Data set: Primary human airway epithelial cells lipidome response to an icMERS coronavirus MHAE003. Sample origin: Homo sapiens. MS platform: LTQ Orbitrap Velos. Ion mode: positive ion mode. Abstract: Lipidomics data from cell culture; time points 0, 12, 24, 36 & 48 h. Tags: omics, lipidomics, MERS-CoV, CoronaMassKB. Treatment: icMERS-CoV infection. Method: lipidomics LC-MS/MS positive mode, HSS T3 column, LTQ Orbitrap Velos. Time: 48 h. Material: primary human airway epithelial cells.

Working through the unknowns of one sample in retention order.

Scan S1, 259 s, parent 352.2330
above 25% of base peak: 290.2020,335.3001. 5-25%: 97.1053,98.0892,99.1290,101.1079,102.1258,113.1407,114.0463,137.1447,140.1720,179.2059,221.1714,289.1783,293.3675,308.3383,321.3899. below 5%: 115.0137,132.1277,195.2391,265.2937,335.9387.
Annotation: Tentative composition C16H34NO7+. A better scan would help confirm this. Much of the strong signal is not assigned to this ion.

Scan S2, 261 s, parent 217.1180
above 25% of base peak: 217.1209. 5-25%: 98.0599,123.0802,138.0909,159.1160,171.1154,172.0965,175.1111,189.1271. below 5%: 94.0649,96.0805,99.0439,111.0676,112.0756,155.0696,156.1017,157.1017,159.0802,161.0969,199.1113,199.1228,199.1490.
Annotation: Neutral losses: CH3NO to 172.0965. Fragments with one fitting formula: 96.0805 C6H10N+, 94.0649 C6H8N+.

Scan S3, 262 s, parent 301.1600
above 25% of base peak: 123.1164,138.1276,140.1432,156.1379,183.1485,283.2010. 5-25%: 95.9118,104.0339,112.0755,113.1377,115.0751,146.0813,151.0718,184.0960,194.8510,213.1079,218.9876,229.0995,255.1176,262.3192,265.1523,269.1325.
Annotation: Neutral losses: C2H6O to 255.1176. Fragments with one fitting formula: 146.0813 C6H12NO3+, 123.1164 C9H15+.

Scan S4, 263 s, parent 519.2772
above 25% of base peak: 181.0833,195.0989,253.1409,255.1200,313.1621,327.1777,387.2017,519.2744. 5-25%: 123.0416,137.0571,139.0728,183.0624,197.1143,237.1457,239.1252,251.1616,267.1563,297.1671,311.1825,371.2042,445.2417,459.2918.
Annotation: No annotation.

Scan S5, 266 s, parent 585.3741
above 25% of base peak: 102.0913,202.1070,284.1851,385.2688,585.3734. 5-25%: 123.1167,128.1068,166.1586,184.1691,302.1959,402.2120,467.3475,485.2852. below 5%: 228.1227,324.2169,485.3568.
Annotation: Ion C30H53N2O9+, likely [M+H]+ of C30H52N2O9; structure open.
Assigned peaks: 102.0913 C5H12NO+ | 123.1167 C9H15+ | 128.1068 C7H14NO+ | 166.1586 C11H20N+ | 184.1691 C11H22NO+ | 202.1070 C9H16NO4+ | 284.1851 C15H26NO4+ | 302.1959 C15H28NO5+ | 324.2169 C18H30NO4+ | 385.2688 C20H37N2O5+ | 402.2120 C19H32NO8+ (loss of C11H21NO) | 467.3475 C26H47N2O5+ (loss of C4H6O4) | 485.2852 C24H41N2O8+ (loss of C6H12O) | 585.3734 precursor

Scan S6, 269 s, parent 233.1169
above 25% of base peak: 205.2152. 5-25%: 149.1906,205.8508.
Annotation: The ion is C14H17O3+. A better scan would help confirm this. Much of the strong signal is not assigned to this ion.

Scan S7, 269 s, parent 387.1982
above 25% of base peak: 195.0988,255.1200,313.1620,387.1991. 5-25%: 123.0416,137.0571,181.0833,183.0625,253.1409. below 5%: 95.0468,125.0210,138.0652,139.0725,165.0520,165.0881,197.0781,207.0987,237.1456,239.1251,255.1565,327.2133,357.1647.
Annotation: Ion C17H32NaO8+, likely [M+Na]+ of C17H32O8; structure open.
Assigned peaks: 95.0468 C4H8NaO+ | 123.0416 C5H8NaO2+ | 137.0571 C6H10NaO2+ | 139.0725 C6H12NaO2+ | 165.0520 C7H10NaO3+ | 181.0833 C8H14NaO3+ | 183.0625 C7H12NaO4+ | 195.0988 C9H16NaO3+ (loss of C8H16O5) | 197.0781 C8H14NaO4+ (loss of C9H18O4) | 237.1456 C12H22NaO3+ (loss of C5H10O5) | 239.1251 C11H20NaO4+ (loss of C6H12O4) | 253.1409 C12H22NaO4+ (loss of C5H10O4) | 255.1200 C11H20NaO5+ (loss of C6H12O3) | 255.1565 C12H24NaO4+ (loss of C5H8O4) | 387.1991 precursor

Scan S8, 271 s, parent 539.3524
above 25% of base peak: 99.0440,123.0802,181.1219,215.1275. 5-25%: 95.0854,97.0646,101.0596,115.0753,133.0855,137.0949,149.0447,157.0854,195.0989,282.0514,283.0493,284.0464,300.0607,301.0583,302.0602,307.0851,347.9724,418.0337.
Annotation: Fragments with one fitting formula: 95.0854 C7H11+.

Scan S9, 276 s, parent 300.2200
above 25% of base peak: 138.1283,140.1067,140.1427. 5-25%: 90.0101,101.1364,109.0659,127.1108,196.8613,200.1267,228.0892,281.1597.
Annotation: Fragments with one fitting formula: 140.1427 C9H18N+, 138.1283 C9H16N+.

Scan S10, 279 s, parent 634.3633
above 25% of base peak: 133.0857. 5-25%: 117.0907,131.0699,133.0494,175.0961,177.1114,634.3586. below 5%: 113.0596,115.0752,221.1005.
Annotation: Ion C27H56NO15+, likely [M+NH4]+ of C27H52O15; structure open.
Possible structures for C27H52O15 [M+NH4]+ (probability): C=COCCOCCOCCOCCOCCOCCOCCOCCOCCOCCOCCOCCOC(=O)O (in silico), p=0.09 | CC(=O)OCCOCCOCCOCCOCCOCCOCCOCCOCCOCCOCCOCCC(=O)O, p=0.03 | C=COC(=O)OCCOCCOCCOCCOCCOCCOCCOCCOCCOCCOCCOCCO (in silico), p=0.03 | something else, p=0.85
Assigned peaks: 113.0596 C6H9O2+ | 115.0752 C6H11O2+ | 117.0907 C6H13O2+ | 131.0699 C6H11O3+ | 133.0494 C5H9O4+ | 133.0857 C6H13O3+ | 175.0961 C8H15O4+ | 177.1114 C8H17O4+ | 221.1005 C9H17O6+ | 634.3586 precursor

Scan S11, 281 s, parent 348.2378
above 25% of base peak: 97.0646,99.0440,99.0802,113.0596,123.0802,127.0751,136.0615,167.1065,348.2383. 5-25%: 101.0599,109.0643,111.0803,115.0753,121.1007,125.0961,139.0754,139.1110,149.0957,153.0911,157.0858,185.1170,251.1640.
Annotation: Tentative composition C17H34NO6+.
Assigned peaks: 97.0646 C6H9O+ | 99.0440 C5H7O2+ | 99.0802 C6H11O+ | 101.0599 C5H9O2+ | 109.0643 C7H9O+ | 111.0803 C7H11O+ | 113.0596 C6H9O2+ | 115.0753 C6H11O2+ | 121.1007 C9H13+ | 123.0802 C8H11O+ | 125.0961 C8H13O+ | 127.0751 C7H11O2+ | 139.0754 C8H11O2+ | 139.1110 C9H15O+ | 149.0957 C10H13O+ (loss of C7H21NO5) | 153.0911 C9H13O2+ (loss of C8H21NO4) | 157.0858 C8H13O3+ (loss of C9H21NO3) | 167.1065 C10H15O2+ (loss of C7H19NO4) | 185.1170 C10H17O3+ (loss of C7H17NO3) | 251.1640 C15H23O3+ (loss of C2H11NO3) | 348.2383 precursor

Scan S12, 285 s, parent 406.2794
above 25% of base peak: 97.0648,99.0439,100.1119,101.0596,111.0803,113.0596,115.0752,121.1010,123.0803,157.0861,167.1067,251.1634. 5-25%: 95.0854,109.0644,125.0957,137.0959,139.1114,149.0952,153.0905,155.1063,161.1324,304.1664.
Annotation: Fragments with one fitting formula: 161.1324 C12H17+, 157.0861 C8H13O3+, 121.1010 C9H13+, 100.1119 C6H14N+, 95.0854 C7H11+. Tentative formulas, best first: C20H40NO7+ (91% of fragment height).

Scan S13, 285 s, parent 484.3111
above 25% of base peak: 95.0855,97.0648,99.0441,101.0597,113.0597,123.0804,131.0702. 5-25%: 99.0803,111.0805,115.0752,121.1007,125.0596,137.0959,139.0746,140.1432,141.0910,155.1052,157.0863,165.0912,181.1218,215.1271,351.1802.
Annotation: Ion C22H46NO10+, likely [M+NH4]+ of C22H42O10; structure open.
Assigned peaks: 95.0855 C7H11+ | 97.0648 C6H9O+ | 99.0441 C5H7O2+ | 99.0803 C6H11O+ | 101.0597 C5H9O2+ | 111.0805 C7H11O+ | 113.0597 C6H9O2+ | 115.0752 C6H11O2+ | 121.1007 C9H13+ | 123.0804 C8H11O+ | 125.0596 C7H9O2+ | 131.0702 C6H11O3+ | 137.0959 C9H13O+ | 139.0746 C8H11O2+ | 141.0910 C8H13O2+ | 157.0863 C8H13O3+ | 165.0912 C10H13O2+ | 181.1218 C11H17O2+ | 215.1271 C11H19O4+

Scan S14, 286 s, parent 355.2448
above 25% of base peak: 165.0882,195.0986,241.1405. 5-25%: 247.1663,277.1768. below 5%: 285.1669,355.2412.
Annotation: Tentative formulas, best first: C18H36NaO5+ (85% of fragment height).

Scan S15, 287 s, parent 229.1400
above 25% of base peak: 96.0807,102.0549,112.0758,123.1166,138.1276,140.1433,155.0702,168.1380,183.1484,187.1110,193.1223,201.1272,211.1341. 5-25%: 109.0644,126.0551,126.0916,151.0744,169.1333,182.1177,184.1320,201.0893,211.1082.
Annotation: Unknown.
